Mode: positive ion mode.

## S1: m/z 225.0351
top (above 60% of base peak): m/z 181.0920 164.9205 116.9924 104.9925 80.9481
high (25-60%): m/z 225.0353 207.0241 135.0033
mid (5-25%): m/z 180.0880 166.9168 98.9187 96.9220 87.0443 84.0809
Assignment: Mass differences fit H2O to 207.0241. Formula: undetermined. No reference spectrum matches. tR 0.3 min.

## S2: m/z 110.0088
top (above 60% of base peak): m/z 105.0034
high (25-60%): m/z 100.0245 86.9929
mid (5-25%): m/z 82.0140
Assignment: Probably not a sample metabolite as such: magnesium adduct ion, MgC3H4NO2+. Confidence 0.96. tR 0.3 min.

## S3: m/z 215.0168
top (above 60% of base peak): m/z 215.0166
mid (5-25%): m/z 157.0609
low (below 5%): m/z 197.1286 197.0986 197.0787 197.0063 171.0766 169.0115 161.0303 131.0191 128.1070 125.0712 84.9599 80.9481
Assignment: Best ion formula, uncertain: C6H8NaO7+. A better scan would help confirm this. tR 0.4 min.

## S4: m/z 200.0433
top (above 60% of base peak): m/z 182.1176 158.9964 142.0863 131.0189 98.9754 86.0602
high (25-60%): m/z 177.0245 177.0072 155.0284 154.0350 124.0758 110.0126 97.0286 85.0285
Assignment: By mass alone: 97.0286 C5H5O2+. Formula: undetermined. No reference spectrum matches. tR 0.4 min.

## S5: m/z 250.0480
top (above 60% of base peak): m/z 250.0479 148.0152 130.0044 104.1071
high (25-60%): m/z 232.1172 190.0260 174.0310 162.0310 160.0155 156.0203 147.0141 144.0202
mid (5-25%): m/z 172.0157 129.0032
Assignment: Mass differences fit C2H4O2 to 190.0260. Formula: undetermined. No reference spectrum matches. tR 0.4 min.

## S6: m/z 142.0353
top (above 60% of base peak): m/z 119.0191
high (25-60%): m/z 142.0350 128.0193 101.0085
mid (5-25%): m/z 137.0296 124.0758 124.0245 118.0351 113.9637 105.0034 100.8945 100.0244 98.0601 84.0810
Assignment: Probably not a sample metabolite as such: magnesium adduct ion, MgC4H8NO3+. Confidence 0.65. tR 0.4 min.

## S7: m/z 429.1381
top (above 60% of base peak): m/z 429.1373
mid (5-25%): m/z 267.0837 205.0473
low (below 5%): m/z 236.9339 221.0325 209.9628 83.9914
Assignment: Ion C17H26NaO11+, likely [M+Na]+ of C17H26O11; structure open. Confidence 0.76. tR 0.4 min.
Ranked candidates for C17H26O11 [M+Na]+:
48% COc1cc(C(O)C(O)CO)cc(OC)c1OC1OC(CO)C(O)C(O)C1O
52% none of these
Fragment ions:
m/z 205.0473 C9H10NaO4+
m/z 267.0837 C11H16NaO6+
m/z 429.1373 precursor

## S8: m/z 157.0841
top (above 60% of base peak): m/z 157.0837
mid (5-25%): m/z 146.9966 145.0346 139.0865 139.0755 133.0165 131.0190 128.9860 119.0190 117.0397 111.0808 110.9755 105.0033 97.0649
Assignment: By mass alone: 97.0649 C6H9O+. Formula: undetermined. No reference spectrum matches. tR 0.4 min.

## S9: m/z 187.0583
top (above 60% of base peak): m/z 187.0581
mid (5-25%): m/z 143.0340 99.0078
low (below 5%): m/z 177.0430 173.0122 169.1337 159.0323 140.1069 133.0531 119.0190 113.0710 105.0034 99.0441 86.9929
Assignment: By mass alone: 113.0710 C5H9N2O+, 99.0441 C5H7O2+, 99.0078 C4H3O3+. Formula: undetermined. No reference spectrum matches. tR 0.4 min.

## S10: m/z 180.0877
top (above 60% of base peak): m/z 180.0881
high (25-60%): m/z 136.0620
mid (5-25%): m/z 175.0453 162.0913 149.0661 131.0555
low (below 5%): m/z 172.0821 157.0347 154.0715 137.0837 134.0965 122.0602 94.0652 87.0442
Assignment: Best ion formula, uncertain: C6H14NO5+. A better scan would help confirm this. tR 0.4 min.

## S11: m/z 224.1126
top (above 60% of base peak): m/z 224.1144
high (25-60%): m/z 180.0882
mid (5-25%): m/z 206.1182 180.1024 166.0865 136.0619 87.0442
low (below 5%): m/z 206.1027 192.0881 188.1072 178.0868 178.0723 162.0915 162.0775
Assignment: Best ion formula, uncertain: C8H18NO6+. A better scan would help confirm this. tR 0.4 min.

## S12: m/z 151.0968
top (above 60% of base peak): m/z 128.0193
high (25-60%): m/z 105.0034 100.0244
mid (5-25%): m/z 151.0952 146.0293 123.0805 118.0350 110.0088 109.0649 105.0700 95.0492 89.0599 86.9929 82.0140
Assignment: Ion formula C6H15O4+; adduct and structure open. A better scan would help confirm this. Much of the strong signal is not assigned to this ion. tR 0.5 min.

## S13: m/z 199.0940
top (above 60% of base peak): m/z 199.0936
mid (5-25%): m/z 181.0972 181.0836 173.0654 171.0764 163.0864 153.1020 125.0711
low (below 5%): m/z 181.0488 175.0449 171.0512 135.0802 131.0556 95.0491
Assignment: Best ion formula, uncertain: C6H11N6O2+. A better scan would help confirm this. tR 0.5 min.

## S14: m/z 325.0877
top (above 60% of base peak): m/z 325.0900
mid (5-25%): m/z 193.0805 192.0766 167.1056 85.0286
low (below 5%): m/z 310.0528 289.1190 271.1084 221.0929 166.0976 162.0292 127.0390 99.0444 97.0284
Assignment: Best ion formula, uncertain: C13H18NaO8+. tR 0.5 min.

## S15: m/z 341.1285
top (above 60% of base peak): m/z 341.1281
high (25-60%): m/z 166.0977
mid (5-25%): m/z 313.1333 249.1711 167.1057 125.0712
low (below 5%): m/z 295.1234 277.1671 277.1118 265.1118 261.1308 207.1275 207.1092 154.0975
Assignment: Mass differences fit CO to 313.1333. Candidate ion formulas, none certain: C14H21N4O4S+ 0.54. Top candidate: [M+H]+ of C14H20N4O4S. Under C14H21N4O4S+: fragments: 313.1333 C13H21N4O3S+, 295.1234 C13H19N4O2S+, 277.1671 C14H21N4O2+, 277.1118 C13H17N4OS+, 265.1118 C12H17N4OS+, 249.1711 C13H21N4O+, 207.1092 C6H15N4O4+, 166.0977 C8H12N3O+, 154.0975 C7H12N3O+, 125.0712 C6H9N2O+. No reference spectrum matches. tR 0.5 min.

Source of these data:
Source given for the study: Homo sapiens
Mass spectrometer: Q Exactive
Study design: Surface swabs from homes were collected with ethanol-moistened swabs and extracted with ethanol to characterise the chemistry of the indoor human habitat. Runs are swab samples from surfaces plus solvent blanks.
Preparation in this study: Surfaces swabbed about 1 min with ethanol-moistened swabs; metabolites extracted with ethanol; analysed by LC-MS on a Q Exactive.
Run details: extract: ethanol; material: surface swab; setting: house
Data set: Homechem LCMS data
Tags: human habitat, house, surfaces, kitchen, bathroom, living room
